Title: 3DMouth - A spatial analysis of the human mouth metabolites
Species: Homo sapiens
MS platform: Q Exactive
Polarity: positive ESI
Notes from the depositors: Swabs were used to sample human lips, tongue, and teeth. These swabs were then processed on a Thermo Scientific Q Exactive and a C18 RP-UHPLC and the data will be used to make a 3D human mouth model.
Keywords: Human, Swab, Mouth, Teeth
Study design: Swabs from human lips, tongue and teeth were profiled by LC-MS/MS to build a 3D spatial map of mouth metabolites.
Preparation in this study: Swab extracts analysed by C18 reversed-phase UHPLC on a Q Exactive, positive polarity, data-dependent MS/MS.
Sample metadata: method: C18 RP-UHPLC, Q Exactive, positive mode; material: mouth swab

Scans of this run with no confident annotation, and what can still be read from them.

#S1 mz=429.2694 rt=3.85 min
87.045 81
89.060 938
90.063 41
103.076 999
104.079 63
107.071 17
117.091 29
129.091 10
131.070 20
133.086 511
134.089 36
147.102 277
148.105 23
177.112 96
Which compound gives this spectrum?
Likely nonaethylene glycol monomethyl ether, COCCOCCOCCOCCOCCOCCOCCOCCOCCO (C19H40O10, [M+H]+). Estimated probability 0.76.
Peaks: 87.045: C4H7O2+ | 89.060: C4H9O2+ | 103.076: C5H11O2+ | 133.086: C6H13O3+ | 147.102: C7H15O3+ | 177.112: C8H17O4+
Candidates for C19H40O10 [M+H]+, with the chance of each: nonaethylene glycol monomethyl ether, COCCOCCOCCOCCOCCOCCOCCOCCOCCO: 0.76 | other: 0.24

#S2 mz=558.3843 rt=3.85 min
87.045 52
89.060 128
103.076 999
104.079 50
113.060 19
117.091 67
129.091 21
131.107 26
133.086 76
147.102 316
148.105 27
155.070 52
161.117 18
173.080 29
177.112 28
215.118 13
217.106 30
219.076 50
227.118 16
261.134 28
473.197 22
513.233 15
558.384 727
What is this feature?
C26H56NO11+; most likely C26H52O11 as [M+NH4]+. No structure assigned. Estimated probability 0.86.
Peaks: 87.045: C4H7O2+ | 89.060: C4H9O2+ | 103.076: C5H11O2+ | 117.091: C6H13O2+ | 133.086: C6H13O3+ | 147.102: C7H15O3+ | 558.384: C26H56NO11+ (precursor)
Candidates, with the chance of each: COCCOCCOCCOCCOCCOCCOCCOCCOCCCCC(=O)OC(C)(C)C as [M+NH4]+ (in silico): 0.08 | CCCNCCOCCOCCOCCOCCOCCOCCOCCOCCOCCOCCOC as [M+H]+: 0.07 | COCCOCCOCCOCCOCCOCCOCCOCCOC(C)C(=O)OC(C)CC(C)C as [M+NH4]+: 0.03 | other: 0.82

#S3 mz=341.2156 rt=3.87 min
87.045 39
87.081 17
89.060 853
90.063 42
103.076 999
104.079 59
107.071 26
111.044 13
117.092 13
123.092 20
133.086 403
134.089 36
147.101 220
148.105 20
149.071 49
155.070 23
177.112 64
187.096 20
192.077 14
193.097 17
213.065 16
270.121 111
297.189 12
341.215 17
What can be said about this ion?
Tentatively COCCOCCOCCOCCOCCOCCOCCO or a related isomer (C15H32O8, [M+H]+). Likely class: Organooxygen compounds. Estimated probability 0.52.
Peaks: 89.060: C4H9O2+ | 103.076: C5H11O2+ | 133.086: C6H13O3+ | 147.101: C7H15O3+ | 177.112: C8H17O4+ | 341.215: C15H33O8+ (precursor)
Candidates for C15H32O8 [M+H]+, with the chance of each: COCCOCCOCCOCCOCCOCCOCCO: 0.50 | other: 0.50

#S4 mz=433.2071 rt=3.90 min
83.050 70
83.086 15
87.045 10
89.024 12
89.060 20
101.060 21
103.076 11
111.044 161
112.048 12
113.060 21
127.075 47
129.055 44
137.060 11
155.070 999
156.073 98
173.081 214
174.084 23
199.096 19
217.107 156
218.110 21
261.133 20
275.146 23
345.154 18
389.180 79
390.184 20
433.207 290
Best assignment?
[M+H]+ of C20H32O10; best candidate, uncertain: 1,4,7,14,17,20-hexaoxacyclohexacosane-8,13,21,26-tetrone, O=C1CCCCC(=O)OCCOCCOC(=O)CCCCC(=O)OCCOCCO1. Estimated probability 0.67.
Peaks: 83.050: C5H7O+ | 111.044: C6H7O2+ | 127.075: C7H11O2+ | 129.055: C6H9O3+ | 217.107: C10H17O5+ | 389.180: C18H29O9+ loss of C2H4O | 433.207: C20H33O10+ (precursor)
Candidates for C20H32O10 [M+H]+, with the chance of each: 1,4,7,14,17,20-hexaoxacyclohexacosane-8,13,21,26-tetrone, O=C1CCCCC(=O)OCCOCCOC(=O)CCCCC(=O)OCCOCCO1: 0.67 | other: 0.33

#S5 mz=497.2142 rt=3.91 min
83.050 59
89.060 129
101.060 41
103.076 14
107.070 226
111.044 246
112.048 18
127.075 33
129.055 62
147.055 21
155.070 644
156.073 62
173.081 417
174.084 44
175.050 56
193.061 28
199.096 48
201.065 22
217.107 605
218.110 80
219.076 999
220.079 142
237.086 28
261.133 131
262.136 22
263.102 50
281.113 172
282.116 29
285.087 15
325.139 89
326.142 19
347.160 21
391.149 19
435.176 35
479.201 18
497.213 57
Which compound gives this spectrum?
Likely magnesium adduct ion: MgC17H37N4O9S+. Estimated probability 0.82.

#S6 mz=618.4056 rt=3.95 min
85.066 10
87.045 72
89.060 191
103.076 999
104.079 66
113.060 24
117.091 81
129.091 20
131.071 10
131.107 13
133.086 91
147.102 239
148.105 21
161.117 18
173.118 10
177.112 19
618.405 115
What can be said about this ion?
[M+NH4]+ of C28H56O13; best candidate, uncertain: C=CCOCCOCCOCCOCCOCCOCCOCCOCCOCCOCCOCCOCCOC. Likely class: Organooxygen compounds. Estimated probability 0.57.
Peaks: 87.045: C4H7O2+ | 89.060: C4H9O2+ | 103.076: C5H11O2+ | 117.091: C6H13O2+ | 133.086: C6H13O3+ | 147.102: C7H15O3+ | 618.405: C28H60NO13+ (precursor)
Candidates for C28H56O13 [M+NH4]+, with the chance of each: C=CCOCCOCCOCCOCCOCCOCCOCCOCCOCCOCCOCCOCCOC: 0.57 | COCCOCCOCCOCCOCCOCCOCCOCCOCCOCCOCCOC1CCCCO1: 0.05 | C=COCCCOCCOCCOCCOCCOCCOCCOCCOCCOCCOCCOCCOC: 0.03 | other: 0.35

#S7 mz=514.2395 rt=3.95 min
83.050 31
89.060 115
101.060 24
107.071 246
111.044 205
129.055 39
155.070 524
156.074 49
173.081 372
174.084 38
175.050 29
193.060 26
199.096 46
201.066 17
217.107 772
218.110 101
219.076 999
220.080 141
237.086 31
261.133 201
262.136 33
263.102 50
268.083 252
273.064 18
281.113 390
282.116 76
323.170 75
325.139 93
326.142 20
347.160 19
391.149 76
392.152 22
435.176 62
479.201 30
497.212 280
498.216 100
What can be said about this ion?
Ion formula probably C23H36N3O10+. Estimated probability 0.53.
Peaks: 89.060: C4H9O2+ | 107.071: C4H11O3+ | 111.044: C6H7O2+ | 199.096: C10H15O4+ | 217.107: C10H17O5+ | 219.076: C11H11N2O3+ | 261.133: C12H21O6+ | 263.102: C13H15N2O4+ | 268.083: C12H14NO6+ | 281.113: C13H17N2O5+ | 323.170: C14H27O8+ | 325.139: C15H21N2O6+ | 435.176: C21H27N2O8+ loss of C2H9NO2 | 497.212: C23H33N2O10+ loss of NH3

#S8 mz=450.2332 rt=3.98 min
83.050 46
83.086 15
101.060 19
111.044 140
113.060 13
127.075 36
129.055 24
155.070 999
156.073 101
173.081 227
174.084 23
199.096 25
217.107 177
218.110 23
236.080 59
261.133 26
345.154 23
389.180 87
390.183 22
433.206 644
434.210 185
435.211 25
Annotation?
Likely 1,4,7,14,17,20-hexaoxacyclohexacosane-8,13,21,26-tetrone, O=C1CCCCC(=O)OCCOCCOC(=O)CCCCC(=O)OCCOCCO1 (C20H32O10, [M+NH4]+). Estimated probability 0.74.
Peaks: 83.050: C5H7O+ | 111.044: C6H7O2+ | 217.107: C10H17O5+ | 389.180: C18H29O9+ loss of C2H7NO | 433.206: C20H33O10+ loss of NH3
Candidates for C20H32O10 [M+NH4]+, with the chance of each: 1,4,7,14,17,20-hexaoxacyclohexacosane-8,13,21,26-tetrone, O=C1CCCCC(=O)OCCOCCOC(=O)CCCCC(=O)OCCOCCO1: 0.74 | other: 0.26

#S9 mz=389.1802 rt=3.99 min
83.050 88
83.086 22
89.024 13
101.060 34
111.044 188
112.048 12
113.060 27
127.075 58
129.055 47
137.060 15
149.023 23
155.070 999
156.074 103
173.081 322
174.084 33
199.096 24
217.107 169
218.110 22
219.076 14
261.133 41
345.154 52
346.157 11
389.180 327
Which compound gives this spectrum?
[M+H]+ of C18H28O9; best candidate, uncertain: 1,4,7,14,17-pentaoxacyclotricosane-8,13,18,23-tetrone, O=C1CCCCC(=O)OCCOC(=O)CCCCC(=O)OCCOCCO1. Estimated probability 0.65.
Peaks: 83.050: C5H7O+ | 111.044: C6H7O2+ | 127.075: C7H11O2+ | 129.055: C6H9O3+ | 217.107: C10H17O5+ | 261.133: C12H21O6+ | 345.154: C16H25O8+ loss of C2H4O | 389.180: C18H29O9+ (precursor)
Candidates for C18H28O9 [M+H]+, with the chance of each: 1,4,7,14,17-pentaoxacyclotricosane-8,13,18,23-tetrone, O=C1CCCCC(=O)OCCOC(=O)CCCCC(=O)OCCOCCO1: 0.65 | other: 0.35

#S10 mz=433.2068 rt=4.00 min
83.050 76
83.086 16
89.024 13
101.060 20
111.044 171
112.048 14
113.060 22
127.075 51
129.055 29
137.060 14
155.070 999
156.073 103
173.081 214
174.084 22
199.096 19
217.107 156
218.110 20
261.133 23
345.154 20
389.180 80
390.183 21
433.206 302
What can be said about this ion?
[M+H]+ of C20H32O10; best candidate, uncertain: 1,4,7,14,17,20-hexaoxacyclohexacosane-8,13,21,26-tetrone, O=C1CCCCC(=O)OCCOCCOC(=O)CCCCC(=O)OCCOCCO1. Estimated probability 0.67.
Peaks: 83.050: C5H7O+ | 111.044: C6H7O2+ | 127.075: C7H11O2+ | 217.107: C10H17O5+ | 389.180: C18H29O9+ loss of C2H4O | 433.206: C20H33O10+ (precursor)
Candidates for C20H32O10 [M+H]+, with the chance of each: 1,4,7,14,17,20-hexaoxacyclohexacosane-8,13,21,26-tetrone, O=C1CCCCC(=O)OCCOCCOC(=O)CCCCC(=O)OCCOCCO1: 0.67 | other: 0.33

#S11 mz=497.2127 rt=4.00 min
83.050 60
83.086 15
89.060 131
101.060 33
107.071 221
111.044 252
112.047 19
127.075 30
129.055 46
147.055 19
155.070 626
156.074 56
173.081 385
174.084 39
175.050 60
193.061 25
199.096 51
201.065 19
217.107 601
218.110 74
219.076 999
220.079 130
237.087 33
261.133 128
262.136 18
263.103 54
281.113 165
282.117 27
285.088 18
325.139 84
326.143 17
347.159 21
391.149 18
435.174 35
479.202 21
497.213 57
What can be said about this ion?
Likely magnesium adduct ion: MgC17H37N4O9S+. Estimated probability 0.82.

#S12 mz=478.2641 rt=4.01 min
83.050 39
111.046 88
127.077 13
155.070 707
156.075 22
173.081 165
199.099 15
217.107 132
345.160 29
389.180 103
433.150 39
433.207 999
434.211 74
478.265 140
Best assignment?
Ion formula probably C22H40NO10+. This ion alone may not settle the call. Estimated probability 0.70.
Peaks: 217.107: C10H17O5+ | 389.180: C18H29O9+ loss of C4H11NO | 433.207: C20H33O10+ loss of C2H7N | 478.265: C22H40NO10+ (precursor)

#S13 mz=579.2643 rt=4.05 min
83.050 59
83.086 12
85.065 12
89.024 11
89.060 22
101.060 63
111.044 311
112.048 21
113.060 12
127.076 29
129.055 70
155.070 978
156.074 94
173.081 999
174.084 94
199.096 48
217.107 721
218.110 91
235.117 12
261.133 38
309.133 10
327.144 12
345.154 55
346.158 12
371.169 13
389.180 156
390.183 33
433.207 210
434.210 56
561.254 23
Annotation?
C26H43O14+; most likely C26H42O14 as [M+H]+. No structure assigned. Estimated probability 0.72.
Peaks: 83.050: C5H7O+ | 101.060: C5H9O2+ | 111.044: C6H7O2+ | 129.055: C6H9O3+ | 199.096: C10H15O4+ | 217.107: C10H17O5+ | 345.154: C16H25O8+ | 389.180: C18H29O9+ | 433.207: C20H33O10+
Candidates for C26H42O14 [M+H]+, with the chance of each: O=C(O)CCCCC(=O)OCCOCCOC(=O)CCCCC(=O)OCCOCCOC(=O)CCCCC(=O)O (in silico): 0.18 | other: 0.82

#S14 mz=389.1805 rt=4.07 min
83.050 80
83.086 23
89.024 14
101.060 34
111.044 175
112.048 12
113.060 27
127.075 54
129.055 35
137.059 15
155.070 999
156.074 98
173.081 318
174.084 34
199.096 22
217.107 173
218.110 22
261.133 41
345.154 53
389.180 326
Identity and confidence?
Ion formula probably C18H29O9+. May be an in-source fragment. Estimated probability 0.85.
Peaks: 83.050: C5H7O+ | 111.044: C6H7O2+ | 127.075: C7H11O2+ | 217.107: C10H17O5+ | 261.133: C12H21O6+ | 345.154: C16H25O8+ loss of C2H4O | 389.180: C18H29O9+ (precursor)

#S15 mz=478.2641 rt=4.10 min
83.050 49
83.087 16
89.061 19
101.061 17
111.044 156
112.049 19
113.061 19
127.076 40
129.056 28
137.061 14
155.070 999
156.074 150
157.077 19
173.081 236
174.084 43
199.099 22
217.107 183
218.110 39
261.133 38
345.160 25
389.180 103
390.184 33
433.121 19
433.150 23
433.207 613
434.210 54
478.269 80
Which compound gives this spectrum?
C22H40NO10+; most likely C22H36O10 as [M+NH4]+. No structure assigned. A better scan would help confirm this. Estimated probability 0.77.
Peaks: 83.050: C5H7O+ | 111.044: C6H7O2+ | 127.076: C7H11O2+ | 217.107: C10H17O5+ | 389.180: C18H29O9+ loss of C4H11NO | 433.207: C20H33O10+ loss of C2H7N | 478.269: C22H40NO10+ (precursor)

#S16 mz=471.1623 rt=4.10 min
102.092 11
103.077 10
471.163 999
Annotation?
Composition C20H32KO10+; not identified further. This ion alone may not settle the call.
